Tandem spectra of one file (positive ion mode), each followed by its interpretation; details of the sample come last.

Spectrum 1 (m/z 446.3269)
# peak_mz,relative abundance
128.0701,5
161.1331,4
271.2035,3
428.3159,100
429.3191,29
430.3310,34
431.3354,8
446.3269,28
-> Tentative composition C27H44NO4+. A better scan would help confirm this. (p = 0.77). Eluted at 3.8 min.
Fragment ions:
- 128.0701 C6H10NO2+
- 161.1331 C12H17+
- 428.3159 C27H42NO3+ loss of H2O
- 446.3269 precursor

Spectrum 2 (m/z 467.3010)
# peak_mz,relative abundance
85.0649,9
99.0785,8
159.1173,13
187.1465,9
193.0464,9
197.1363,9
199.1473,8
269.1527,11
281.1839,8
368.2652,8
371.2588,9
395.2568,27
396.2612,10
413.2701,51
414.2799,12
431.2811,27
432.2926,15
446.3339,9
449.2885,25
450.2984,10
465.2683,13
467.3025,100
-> Tentative composition C26H43O7+. A better scan would help confirm this. Eluted at 3.9 min.

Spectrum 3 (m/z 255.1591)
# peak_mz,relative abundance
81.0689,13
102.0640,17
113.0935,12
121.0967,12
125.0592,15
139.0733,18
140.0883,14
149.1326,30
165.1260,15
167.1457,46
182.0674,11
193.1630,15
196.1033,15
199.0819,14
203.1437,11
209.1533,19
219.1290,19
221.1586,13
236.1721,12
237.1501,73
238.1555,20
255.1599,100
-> Tentative composition C14H23O4+. Eluted at 3.8 min.

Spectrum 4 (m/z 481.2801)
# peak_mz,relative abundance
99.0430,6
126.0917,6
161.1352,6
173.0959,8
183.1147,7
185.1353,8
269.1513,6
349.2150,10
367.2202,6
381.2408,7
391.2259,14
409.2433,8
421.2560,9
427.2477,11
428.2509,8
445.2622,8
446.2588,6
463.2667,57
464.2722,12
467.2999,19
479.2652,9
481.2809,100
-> Tentative composition C26H41O8+. Another ion of the same compound would help confirm this. (p = 0.53). Eluted at 3.8 min.
Fragment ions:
- 99.0430 C5H7O2+
- 173.0959 C12H13O+
- 349.2150 C24H29O2+
- 381.2408 C25H33O3+
- 391.2259 C26H31O3+ loss of H10O5
- 421.2560 C24H37O6+ loss of C2H4O2
- 427.2477 C26H35O5+ loss of 3 H2O
- 463.2667 C26H39O7+ loss of H2O
- 481.2809 precursor

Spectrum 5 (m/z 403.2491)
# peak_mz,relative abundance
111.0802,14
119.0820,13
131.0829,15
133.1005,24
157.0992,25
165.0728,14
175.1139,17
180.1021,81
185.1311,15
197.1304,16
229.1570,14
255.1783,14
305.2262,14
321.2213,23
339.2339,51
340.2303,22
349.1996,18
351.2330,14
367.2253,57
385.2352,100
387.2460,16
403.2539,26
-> Ion formula C24H35O5+; adduct and structure open. A better scan would help confirm this. Eluted at 3.9 min.

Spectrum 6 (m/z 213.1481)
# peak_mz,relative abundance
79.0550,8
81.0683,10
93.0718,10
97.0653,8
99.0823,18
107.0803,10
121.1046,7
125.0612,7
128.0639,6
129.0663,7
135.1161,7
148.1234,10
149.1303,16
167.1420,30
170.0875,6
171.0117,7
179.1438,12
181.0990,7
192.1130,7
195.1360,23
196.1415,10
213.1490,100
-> Neutral losses: CH2O2 to 167.1420. Fragments with one fitting formula: 135.1161 C10H15+, 97.0653 C6H9O+. Eluted at 3.8 min.

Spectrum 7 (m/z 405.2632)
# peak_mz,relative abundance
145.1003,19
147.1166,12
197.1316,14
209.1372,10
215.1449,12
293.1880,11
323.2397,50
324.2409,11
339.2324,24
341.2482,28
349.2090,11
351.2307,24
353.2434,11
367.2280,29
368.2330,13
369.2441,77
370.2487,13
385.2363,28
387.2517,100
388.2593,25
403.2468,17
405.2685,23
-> C24H37O5+; most likely C24H36O5 as [M+H]+. No structure assigned. Eluted at 3.9 min.

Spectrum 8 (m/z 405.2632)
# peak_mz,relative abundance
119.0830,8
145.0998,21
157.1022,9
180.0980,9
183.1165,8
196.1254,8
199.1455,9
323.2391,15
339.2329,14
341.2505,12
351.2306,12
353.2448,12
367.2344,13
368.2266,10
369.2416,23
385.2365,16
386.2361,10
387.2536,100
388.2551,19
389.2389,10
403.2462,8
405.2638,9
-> C24H37O5+; most likely C24H36O5 as [M+H]+. No structure assigned. (p = 0.71). Eluted at 3.9 min.
Fragment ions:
- 183.1165 C14H15+
- 339.2329 C23H31O2+ loss of CH6O3
- 351.2306 C24H31O2+ loss of 3 H2O
- 369.2416 C24H33O3+ loss of 2 H2O
- 387.2536 C24H35O4+ loss of H2O
- 405.2638 precursor
Possible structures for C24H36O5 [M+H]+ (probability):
- 2beta,3beta-Dihydroxy-6-oxo-5alpha-chol-7-en-24-oic acid, CC(CCC(=O)O)C1CCC2C3=CC(=O)C4CC(O)C(O)CC4(C)C3CCC21C (0.13)
- 3alpha,12alpha-Dihydroxy-6-oxo-5beta-chol-7-en-24-oic Acid, CC(CCC(=O)O)C1CCC2C3=CC(=O)C4CC(O)CCC4(C)C3CC(O)C21C (0.11)
- 3alpha-Hydroxy-1,7-dioxo-5beta-cholan-24-oic Acid, CC(CCC(=O)O)C1CCC2C3C(=O)CC4CC(O)CC(=O)C4(C)C3CCC12C (0.06)
- not listed (0.70)

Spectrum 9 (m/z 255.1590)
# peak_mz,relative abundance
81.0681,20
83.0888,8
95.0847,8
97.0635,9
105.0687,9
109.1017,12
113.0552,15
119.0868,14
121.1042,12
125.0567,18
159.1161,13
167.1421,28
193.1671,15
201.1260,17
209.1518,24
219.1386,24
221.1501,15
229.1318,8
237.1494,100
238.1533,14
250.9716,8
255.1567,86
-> Neutral losses: H2O to 237.1494, 2 H2O to 219.1386, C6H10O4 to 109.1017. Fragments with one fitting formula: 109.1017 C8H13+, 95.0847 C7H11+. Eluted at 3.9 min.

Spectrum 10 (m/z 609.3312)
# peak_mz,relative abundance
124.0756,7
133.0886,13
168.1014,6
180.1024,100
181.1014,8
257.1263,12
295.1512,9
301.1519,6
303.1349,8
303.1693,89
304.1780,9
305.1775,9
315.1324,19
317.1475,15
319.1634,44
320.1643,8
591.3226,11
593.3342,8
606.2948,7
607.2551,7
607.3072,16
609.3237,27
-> C38H45N2O5+; most likely C38H44N2O5 as [M+H]+. No structure assigned. (p = 0.75). Eluted at 3.9 min.
Fragment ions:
- 124.0756 C7H10NO+
- 168.1014 C9H14NO2+
- 180.1024 C10H14NO2+
- 181.1014 C14H13+
- 257.1263 C12H19NO5+•
- 303.1349 C16H19N2O4+
- 303.1693 C17H23N2O3+
- 315.1324 C17H19N2O4+
- 319.1634 C17H23N2O4+
- 591.3226 C38H43N2O4+ loss of H2O
Possible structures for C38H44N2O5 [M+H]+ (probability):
- Cc1cccc(C)c1OCC(=O)NC(Cc1ccccc1)CC(O)C(Cc1ccccc1)NC(=O)COc1c(C)cccc1C (0.43)
- Cc1cccc(C)c1OCC(=O)NC(CCC(Cc1cccc(O)c1)NC(=O)COc1c(C)cccc1C)Cc1ccccc1 (in silico) (0.03)
- not listed (0.54)

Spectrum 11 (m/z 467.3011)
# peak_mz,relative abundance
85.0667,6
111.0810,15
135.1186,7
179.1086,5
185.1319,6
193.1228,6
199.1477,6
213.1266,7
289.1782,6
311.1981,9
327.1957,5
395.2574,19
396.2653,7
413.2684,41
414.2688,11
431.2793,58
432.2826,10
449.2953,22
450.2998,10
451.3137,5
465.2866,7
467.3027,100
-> Neutral losses: 2 H2O to 431.2793, 3 H2O to 413.2684. Fragments with one fitting formula: 111.0810 C7H11O+. Eluted at 3.8 min.

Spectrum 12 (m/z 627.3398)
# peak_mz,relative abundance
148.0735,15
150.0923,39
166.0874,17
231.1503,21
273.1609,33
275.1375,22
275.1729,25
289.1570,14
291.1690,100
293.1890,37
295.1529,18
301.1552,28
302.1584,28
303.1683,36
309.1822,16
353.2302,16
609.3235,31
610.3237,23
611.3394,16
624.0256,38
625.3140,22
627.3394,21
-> C33H47N4O8+; most likely C33H46N4O8 as [M+H]+. No structure assigned. (p = 0.80). Eluted at 3.9 min.
Fragment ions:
- 275.1375 C15H19N2O3+
- 291.1690 C16H23N2O3+
- 293.1890 C21H25O+
- 295.1529 C16H23O5+
- 301.1552 C17H21N2O3+
- 302.1584 C14H24NO6+
- 309.1822 C19H23N3O+•
- 627.3394 precursor

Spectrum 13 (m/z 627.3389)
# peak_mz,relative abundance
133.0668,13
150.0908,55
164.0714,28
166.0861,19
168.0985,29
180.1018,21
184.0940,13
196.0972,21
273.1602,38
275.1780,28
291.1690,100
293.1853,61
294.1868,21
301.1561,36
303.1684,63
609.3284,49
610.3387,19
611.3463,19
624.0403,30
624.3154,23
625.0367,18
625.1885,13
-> Tentative composition C33H47N4O8+. (p = 0.57). Eluted at 3.9 min.
Fragment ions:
- 150.0908 C9H12NO+
- 166.0861 C9H12NO2+
- 168.0985 C4H14N3O4+
- 180.1018 C10H14NO2+
- 196.0972 C10H14NO3+
- 273.1602 C16H21N2O2+
- 275.1780 C21H23+
- 291.1690 C16H23N2O3+
- 293.1853 C16H25N2O3+
- 301.1561 C20H19N3+•
- 609.3284 C33H45N4O7+ loss of H2O

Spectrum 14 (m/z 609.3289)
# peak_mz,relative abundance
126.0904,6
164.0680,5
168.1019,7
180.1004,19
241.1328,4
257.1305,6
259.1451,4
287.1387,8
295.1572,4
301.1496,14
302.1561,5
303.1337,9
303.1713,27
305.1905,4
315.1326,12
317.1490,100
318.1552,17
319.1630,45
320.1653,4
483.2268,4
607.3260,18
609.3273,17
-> C33H45N4O7+; most likely C33H44N4O7 as [M+H]+. No structure assigned. Likely class: Tetrapyrroles and derivatives. A better scan would help confirm this. (p = 0.80). Eluted at 3.8 min.
Fragment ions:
- 126.0904 C7H12NO+
- 168.1019 C9H14NO2+
- 180.1004 C8H12N4O+•
- 241.1328 C15H17N2O+
- 287.1387 C16H19N2O3+
- 301.1496 C12H21N4O5+
- 303.1337 C16H19N2O4+
- 303.1713 C17H23N2O3+
- 305.1905 C22H25O+
- 315.1326 C17H19N2O4+
- 317.1490 C17H21N2O4+
- 483.2268 C30H31N2O4+
- 609.3273 precursor
Possible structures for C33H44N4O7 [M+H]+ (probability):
- CCC1=C(C)C(Cc2[nH]c(Cc3[nH]c(CC4NC(=O)C(C)=C4CCO)c(C)c3CCC(=O)O)c(CCC(=O)O)c2C)NC1=O (0.22)
- CC=C1C(=O)NC(Cc2[nH]c(Cc3[nH]c(=CC4NC(=O)C(C)C4CC)c(=CO)c3CCC(=O)O)c(CCC(=O)O)c2C)C1C (0.03)
- CCC1C(=O)NC(Cc2[nH]c(Cc3[nH]c(C=C4NC(=O)C(C)C4CC)c(C)c3CCC(=O)O)c(CCC(=O)O)c2C)C1=CO (0.03)
- not listed (0.72)

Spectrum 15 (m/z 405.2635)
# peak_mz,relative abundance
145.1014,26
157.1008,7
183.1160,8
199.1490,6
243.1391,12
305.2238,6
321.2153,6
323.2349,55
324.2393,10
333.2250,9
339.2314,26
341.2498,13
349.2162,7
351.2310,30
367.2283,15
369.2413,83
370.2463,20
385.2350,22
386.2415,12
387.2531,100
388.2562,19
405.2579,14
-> C24H37O5+; most likely C24H36O5 as [M+H]+. No structure assigned. (p = 0.94). Eluted at 4.0 min.
Fragment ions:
- 145.1014 C11H13+
- 157.1008 C12H13+
- 183.1160 C14H15+
- 339.2314 C23H31O2+ loss of CH6O3
- 351.2310 C24H31O2+ loss of 3 H2O
- 369.2413 C24H33O3+ loss of 2 H2O
- 387.2531 C24H35O4+ loss of H2O
Possible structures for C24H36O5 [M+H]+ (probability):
- 7beta-hydroxy-3,12-dioxo-5beta-cholan-24-oate, CC(CCC(=O)O)C1CCC2C3C(O)CC4CC(=O)CCC4(C)C3CC(=O)C12C (0.19)
- 3alpha-Hydroxy-1,7-dioxo-5beta-cholan-24-oic Acid, CC(CCC(=O)O)C1CCC2C3C(=O)CC4CC(O)CC(=O)C4(C)C3CCC12C (0.05)
- 6,7-diketolithocholic acid, CC(CCC(=O)O)C1CCC2C3C(=O)C(=O)C4CC(O)CCC4(C)C3CCC12C (0.05)
- 2beta,3beta-Dihydroxy-6-oxo-5alpha-chol-7-en-24-oic acid, CC(CCC(=O)O)C1CCC2C3=CC(=O)C4CC(O)C(O)CC4(C)C3CCC21C (0.03)
- not listed (0.68)

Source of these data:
Species: Homo sapiens
MS platform: maXis impact HD
Preparation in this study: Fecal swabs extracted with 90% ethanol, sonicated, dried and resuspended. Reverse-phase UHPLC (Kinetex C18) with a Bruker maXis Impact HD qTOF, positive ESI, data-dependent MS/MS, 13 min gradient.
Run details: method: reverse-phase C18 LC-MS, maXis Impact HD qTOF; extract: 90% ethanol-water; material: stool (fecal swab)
Study: American Gut Phase 1 - Metabolomics
Keywords: human, stool, fecal, metabolome
